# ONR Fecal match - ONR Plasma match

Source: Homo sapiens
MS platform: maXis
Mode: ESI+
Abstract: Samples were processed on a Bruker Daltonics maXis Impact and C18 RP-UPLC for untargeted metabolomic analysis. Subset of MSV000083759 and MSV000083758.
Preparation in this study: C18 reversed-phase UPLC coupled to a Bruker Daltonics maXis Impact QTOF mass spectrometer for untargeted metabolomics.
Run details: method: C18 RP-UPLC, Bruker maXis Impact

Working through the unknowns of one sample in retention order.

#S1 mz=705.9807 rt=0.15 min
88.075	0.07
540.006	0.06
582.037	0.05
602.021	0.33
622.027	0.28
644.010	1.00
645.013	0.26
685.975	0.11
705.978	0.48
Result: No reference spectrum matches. No formula scored well. Precursor loses HF to 685.975. Fragments with one fitting formula: 88.075 C4H10NO+.

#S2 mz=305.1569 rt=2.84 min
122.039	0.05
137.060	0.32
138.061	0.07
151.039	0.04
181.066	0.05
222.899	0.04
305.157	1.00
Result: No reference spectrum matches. No formula scored well.

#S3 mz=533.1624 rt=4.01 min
267.155	0.15 "C13H24NaO4+"
293.137	0.06
365.084	0.07
531.169	0.05
533.163	1.00 "C24H30NaO12+ (precursor)"
Result: Ion formula probably C24H30NaO12+.
